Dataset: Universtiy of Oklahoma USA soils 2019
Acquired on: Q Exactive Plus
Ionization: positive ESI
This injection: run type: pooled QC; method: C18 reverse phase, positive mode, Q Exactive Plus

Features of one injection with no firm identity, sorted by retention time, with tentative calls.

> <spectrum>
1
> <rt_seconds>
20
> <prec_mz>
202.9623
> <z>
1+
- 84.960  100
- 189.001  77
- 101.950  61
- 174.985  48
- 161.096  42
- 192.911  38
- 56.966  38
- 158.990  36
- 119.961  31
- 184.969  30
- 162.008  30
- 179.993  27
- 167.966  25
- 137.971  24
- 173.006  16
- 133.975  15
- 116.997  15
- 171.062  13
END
No formula scored well. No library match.

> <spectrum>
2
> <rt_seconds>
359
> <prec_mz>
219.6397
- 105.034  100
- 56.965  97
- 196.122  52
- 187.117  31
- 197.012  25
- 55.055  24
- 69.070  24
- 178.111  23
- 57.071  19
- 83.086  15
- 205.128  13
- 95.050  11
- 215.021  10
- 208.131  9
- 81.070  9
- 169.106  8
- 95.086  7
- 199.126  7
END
No formula scored well. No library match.

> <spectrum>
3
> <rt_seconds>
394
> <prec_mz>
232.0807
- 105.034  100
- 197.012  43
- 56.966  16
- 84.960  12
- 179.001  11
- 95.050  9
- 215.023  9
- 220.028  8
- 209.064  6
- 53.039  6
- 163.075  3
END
By mass alone: 95.050 C6H7O+, 53.039 C4H5+. No formula scored well. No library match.

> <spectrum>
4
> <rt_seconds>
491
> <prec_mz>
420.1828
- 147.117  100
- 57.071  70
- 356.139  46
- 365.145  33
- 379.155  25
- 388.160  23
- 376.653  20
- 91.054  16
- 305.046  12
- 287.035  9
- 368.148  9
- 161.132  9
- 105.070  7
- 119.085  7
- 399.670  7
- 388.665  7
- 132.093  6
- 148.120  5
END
By mass alone: 147.117 C11H15+, 119.085 C9H11+, 105.070 C8H9+, 91.054 C7H7+, 57.071 C4H9+. Often a marker: 91.054 (benzyl or tropylium); isomers are possible. No formula scored well. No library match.

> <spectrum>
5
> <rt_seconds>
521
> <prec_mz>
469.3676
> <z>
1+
- 469.367  100 <C31H49O3+ (precursor)>
- 437.339  82
- 135.117  67 <C10H15+>
- 95.086  50 <C7H11+>
- 107.086  50 <C8H11+>
- 109.101  41 <C8H13+>
- 121.101  41 <C9H13+>
- 133.101  34 <C10H13+>
- 81.070  33 <C6H9+>
- 93.070  33 <C7H9+>
- 419.331  31 <C30H43O+>
- 409.309  31 <C28H41O2+>
- 105.070  31 <C8H9+>
- 381.279  30 <C26H37O2+>
- 159.116  27 <C12H15+>
- 451.356  25 <C31H47O2+>
- 119.086  24 <C9H11+>
- 161.132  22 <C12H17+>
END
Ion formula C31H49O3+; adduct and structure open.

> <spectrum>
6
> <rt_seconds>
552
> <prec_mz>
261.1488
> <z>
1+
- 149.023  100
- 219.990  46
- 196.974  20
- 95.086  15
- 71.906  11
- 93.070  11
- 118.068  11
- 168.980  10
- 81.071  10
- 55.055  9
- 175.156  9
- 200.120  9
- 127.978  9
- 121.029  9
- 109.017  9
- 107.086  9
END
By mass alone: 107.086 C8H11+, 95.086 C7H11+, 93.070 C7H9+, 81.071 C6H9+, 55.055 C4H7+. No formula scored well. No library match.

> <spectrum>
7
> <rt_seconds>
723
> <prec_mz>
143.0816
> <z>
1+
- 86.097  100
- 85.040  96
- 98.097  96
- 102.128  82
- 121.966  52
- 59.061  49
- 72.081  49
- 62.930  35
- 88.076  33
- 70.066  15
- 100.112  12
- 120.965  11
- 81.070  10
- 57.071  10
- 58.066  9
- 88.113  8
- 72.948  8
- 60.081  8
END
Ion formula C6H11N2O2+; adduct and structure open. Some main peaks are unassigned, so the spectrum may be mixed.
